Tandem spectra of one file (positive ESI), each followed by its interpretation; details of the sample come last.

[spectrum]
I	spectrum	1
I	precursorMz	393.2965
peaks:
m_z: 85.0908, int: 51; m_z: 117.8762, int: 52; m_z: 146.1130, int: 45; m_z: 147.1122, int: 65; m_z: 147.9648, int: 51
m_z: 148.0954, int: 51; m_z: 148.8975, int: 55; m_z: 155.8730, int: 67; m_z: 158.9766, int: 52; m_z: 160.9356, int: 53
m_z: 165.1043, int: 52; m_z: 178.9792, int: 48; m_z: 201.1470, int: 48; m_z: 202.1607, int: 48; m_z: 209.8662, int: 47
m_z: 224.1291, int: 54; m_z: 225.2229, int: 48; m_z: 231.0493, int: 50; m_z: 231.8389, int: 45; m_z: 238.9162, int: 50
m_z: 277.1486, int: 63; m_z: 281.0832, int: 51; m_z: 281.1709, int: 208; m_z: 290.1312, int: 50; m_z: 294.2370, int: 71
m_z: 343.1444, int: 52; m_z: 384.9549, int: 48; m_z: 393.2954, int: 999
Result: By mass alone: 147.1122 C6H15N2O2+. Formula: undetermined. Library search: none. RT 8.4 min.

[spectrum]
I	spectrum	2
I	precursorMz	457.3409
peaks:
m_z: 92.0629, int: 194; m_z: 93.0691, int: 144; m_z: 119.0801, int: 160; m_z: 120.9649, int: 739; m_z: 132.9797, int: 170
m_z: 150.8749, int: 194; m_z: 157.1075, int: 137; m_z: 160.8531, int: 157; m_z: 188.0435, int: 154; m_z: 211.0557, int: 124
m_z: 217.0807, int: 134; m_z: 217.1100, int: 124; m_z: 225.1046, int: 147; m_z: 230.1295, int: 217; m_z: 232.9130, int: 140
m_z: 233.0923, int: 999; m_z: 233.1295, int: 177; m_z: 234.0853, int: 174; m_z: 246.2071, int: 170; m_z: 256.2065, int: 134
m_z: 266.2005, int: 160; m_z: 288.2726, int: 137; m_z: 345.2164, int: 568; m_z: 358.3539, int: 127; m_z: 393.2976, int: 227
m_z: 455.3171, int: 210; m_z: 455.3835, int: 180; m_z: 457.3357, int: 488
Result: [M+Na]+ of C24H51O4P; best candidate, uncertain: Tris(2-ethylhexyl)phosphate, CCCCC(CC)COP(=O)(OCC(CC)CCCC)OCC(CC)CCCC. RT 8.4 min.

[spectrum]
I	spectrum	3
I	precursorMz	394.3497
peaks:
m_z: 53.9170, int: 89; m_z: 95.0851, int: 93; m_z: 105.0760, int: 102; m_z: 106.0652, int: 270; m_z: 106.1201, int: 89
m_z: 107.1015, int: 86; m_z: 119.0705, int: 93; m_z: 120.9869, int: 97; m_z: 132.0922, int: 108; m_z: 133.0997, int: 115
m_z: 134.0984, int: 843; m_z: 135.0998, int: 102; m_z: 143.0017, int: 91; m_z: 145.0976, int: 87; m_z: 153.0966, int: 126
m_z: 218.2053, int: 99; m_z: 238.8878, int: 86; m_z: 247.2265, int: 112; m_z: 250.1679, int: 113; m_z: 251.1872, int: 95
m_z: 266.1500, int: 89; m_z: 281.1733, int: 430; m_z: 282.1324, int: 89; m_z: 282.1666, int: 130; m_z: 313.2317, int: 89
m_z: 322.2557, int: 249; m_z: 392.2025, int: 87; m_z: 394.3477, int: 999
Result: By mass alone: 119.0705 C5H11O3+, 106.0652 C7H8N+, 95.0851 C7H11+. Formula: undetermined. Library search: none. RT 8.4 min.

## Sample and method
MS platform: maXis
Study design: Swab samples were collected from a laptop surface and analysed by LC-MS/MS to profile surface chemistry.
Run type: blank
Study: laptop v3
Accession: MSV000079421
